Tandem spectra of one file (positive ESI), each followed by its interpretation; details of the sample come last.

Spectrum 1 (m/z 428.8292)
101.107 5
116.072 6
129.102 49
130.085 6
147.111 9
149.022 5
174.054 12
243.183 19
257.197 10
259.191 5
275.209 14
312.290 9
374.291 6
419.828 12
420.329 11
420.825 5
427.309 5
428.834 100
By mass alone: 101.107 C5H13N2+. Elutes at 6.8 min.

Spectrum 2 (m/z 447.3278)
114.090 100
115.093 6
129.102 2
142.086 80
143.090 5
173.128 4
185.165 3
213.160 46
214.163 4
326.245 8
C25H43N4O3+; most likely C25H42N4O3 as [M+H]+. No structure assigned. A better scan would help confirm this. Elutes at 6.8 min.
Peak assignments: 213.160: C11H21N2O2+; 173.128: C8H17N2O2+; 142.086: C7H12NO2+; 114.090: C6H12NO+
Chance of each structure for C25H42N4O3 [M+H]+: CNC(C(=O)NC(C(=O)N(C)C(C(=O)NCCc1ccccc1)C(C)C)C(C)C)C(C)C 0.36; CC(C)C(N)C(=O)N(C)C(C(=O)N(C)C(C(=O)NCCc1ccccc1)C(C)C)C(C)C (in silico) 0.04; something else 0.60

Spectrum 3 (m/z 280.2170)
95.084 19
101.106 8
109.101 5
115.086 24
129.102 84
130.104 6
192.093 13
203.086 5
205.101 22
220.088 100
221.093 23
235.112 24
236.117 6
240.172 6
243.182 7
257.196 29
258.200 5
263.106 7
By mass alone: 101.106 C5H13N2+. Elutes at 6.8 min.

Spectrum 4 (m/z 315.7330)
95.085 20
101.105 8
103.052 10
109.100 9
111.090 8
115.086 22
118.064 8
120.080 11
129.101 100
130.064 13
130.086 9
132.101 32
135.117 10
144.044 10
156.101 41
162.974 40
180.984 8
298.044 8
By mass alone: 115.086 C5H11N2O+. Elutes at 6.8 min.

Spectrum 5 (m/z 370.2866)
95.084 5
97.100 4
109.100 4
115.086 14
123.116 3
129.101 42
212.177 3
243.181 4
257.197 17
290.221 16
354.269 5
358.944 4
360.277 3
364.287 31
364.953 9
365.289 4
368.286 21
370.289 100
By mass alone: 115.086 C5H11N2O+, 97.100 C7H13+. Elutes at 6.8 min.

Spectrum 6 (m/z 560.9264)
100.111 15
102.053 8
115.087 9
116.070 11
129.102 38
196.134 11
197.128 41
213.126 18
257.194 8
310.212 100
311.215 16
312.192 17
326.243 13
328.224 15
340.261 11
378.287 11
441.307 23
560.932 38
By mass alone: 116.070 C5H10NO2+, 115.087 C5H11N2O+, 102.053 C4H8NO2+, 100.111 C6H14N+. Elutes at 6.8 min.

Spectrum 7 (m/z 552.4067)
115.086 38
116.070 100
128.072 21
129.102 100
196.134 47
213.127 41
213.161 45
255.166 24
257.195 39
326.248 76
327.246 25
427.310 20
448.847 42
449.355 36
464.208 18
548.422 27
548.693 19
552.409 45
By mass alone: 116.070 C5H10NO2+, 115.086 C5H11N2O+. Elutes at 6.9 min.

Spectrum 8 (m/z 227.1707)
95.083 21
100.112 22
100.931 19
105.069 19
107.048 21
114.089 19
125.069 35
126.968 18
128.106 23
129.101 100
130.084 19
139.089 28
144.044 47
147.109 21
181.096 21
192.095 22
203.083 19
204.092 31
By mass alone: 100.112 C6H14N+. Elutes at 7.1 min.

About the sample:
Organism: Photorhabdus or Xenorhabdus
Mass spectrometer: impact
Preparation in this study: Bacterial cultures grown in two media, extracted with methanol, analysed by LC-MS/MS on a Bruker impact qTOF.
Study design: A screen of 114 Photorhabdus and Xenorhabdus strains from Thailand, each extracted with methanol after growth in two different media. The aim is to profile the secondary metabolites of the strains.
Extract: methanol
Method: Bruker impact qTOF LC-MS/MS
Material: bacterial culture extract
Title: PhotoXeno Thai screen
MassIVE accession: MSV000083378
